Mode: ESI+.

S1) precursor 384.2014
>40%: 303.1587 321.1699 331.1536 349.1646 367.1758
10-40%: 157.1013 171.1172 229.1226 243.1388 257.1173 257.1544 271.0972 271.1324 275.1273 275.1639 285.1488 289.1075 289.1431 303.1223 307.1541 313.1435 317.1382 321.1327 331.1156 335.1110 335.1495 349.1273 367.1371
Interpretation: Fragments with one fitting formula: 171.1172 C13H15+, 157.1013 C12H13+. RT = 368 s

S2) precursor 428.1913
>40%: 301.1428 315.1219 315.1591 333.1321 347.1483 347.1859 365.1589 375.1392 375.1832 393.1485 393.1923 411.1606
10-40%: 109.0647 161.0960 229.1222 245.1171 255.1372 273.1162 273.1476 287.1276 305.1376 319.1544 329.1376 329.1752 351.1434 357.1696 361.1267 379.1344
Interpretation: Fragments with one fitting formula: 109.0647 C7H9O+. RT = 369 s

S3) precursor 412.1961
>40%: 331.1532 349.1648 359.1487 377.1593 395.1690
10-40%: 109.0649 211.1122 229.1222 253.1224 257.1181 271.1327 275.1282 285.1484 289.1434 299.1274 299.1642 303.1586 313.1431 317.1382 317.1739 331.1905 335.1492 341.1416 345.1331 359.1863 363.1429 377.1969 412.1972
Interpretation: Fragments with one fitting formula: 109.0649 C7H9O+. RT = 371 s

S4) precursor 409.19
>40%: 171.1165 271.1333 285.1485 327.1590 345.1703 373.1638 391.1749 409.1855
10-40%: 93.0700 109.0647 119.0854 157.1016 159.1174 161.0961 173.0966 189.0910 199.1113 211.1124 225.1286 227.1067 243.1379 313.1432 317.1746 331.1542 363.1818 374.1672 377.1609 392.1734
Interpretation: Probably not a sample metabolite as such: calcium adduct ion, CaC17H36NO5Cl+. A better scan would help confirm this. RT = 372 s

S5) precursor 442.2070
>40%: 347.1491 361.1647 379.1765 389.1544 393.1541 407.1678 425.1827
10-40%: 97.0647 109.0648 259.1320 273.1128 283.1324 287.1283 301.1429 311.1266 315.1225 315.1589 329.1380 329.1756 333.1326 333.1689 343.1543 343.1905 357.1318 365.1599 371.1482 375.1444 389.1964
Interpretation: Fragments with one fitting formula: 109.0648 C7H9O+, 97.0647 C6H9O+. RT = 375 s

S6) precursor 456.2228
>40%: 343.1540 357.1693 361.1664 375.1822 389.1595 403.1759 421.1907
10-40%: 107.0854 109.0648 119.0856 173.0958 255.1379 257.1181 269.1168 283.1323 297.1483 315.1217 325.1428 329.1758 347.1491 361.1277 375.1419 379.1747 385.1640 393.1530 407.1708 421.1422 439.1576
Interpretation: Fragments with one fitting formula: 119.0856 C9H11+, 109.0648 C7H9O+, 107.0854 C8H11+. RT = 376 s

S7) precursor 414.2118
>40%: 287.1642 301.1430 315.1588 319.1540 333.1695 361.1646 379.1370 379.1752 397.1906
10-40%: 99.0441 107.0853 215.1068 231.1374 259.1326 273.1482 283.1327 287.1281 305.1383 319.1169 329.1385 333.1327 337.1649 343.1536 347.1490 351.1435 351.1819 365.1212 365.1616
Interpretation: Fragments with one fitting formula: 107.0853 C8H11+, 99.0441 C5H7O2+. RT = 378 s

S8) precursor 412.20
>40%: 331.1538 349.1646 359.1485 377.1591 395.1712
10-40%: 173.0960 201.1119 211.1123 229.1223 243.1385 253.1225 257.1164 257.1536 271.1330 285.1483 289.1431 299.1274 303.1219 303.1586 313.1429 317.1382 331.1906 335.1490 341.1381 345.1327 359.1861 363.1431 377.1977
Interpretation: Not annotated. RT = 378 s

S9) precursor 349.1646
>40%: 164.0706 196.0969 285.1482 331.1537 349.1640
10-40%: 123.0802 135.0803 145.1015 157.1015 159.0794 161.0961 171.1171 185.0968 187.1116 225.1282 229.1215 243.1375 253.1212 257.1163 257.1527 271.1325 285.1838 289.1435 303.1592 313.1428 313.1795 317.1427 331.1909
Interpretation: Fragments with one fitting formula: 171.1171 C13H15+, 157.1015 C12H13+, 145.1015 C11H13+, 135.0803 C9H11O+, 123.0802 C8H11O+. RT = 380 s

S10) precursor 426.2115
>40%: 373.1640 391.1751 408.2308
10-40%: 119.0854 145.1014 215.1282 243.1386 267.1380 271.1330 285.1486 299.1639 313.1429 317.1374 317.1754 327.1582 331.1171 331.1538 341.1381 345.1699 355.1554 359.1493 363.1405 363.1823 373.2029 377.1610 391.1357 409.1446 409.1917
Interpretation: Fragments with one fitting formula: 145.1014 C11H13+, 119.0854 C9H11+. RT = 381 s

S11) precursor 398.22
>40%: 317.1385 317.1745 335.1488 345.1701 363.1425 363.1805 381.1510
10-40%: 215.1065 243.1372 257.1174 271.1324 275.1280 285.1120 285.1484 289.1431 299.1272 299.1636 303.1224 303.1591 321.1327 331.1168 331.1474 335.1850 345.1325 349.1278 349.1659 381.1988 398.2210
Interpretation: Unassigned. RT = 382 s

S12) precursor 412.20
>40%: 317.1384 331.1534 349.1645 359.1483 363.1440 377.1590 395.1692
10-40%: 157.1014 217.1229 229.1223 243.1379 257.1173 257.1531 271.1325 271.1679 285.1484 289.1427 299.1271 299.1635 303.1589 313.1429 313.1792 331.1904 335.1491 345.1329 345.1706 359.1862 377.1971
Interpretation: Fragments with one fitting formula: 157.1014 C12H13+. RT = 384 s

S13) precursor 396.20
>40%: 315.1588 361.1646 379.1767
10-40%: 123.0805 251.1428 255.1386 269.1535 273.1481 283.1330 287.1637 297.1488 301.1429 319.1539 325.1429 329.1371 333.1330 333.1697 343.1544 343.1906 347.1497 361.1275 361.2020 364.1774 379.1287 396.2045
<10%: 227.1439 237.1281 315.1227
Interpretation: Fragments with one fitting formula: 123.0805 C8H11O+. RT = 385 s

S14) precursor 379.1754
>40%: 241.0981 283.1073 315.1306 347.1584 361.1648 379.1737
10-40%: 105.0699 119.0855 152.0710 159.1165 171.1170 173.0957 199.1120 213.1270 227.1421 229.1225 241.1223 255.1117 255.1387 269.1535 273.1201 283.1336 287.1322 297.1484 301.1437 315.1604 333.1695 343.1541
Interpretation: Fragments with one fitting formula: 171.1170 C13H15+, 159.1165 C12H15+, 152.0710 C8H10NO2+, 119.0855 C9H11+, 105.0699 C8H9+. RT = 386 s

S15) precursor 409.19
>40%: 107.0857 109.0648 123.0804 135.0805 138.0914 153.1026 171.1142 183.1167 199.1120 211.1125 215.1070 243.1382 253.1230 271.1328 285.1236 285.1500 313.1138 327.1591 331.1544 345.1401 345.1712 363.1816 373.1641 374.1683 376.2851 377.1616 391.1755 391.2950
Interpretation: Probably not a sample metabolite as such: calcium adduct ion, CaC17H36NO5Cl+. A better scan would help confirm this. RT = 388 s

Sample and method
Source given for the study: environmental samples
MS platform: Q Exactive
Run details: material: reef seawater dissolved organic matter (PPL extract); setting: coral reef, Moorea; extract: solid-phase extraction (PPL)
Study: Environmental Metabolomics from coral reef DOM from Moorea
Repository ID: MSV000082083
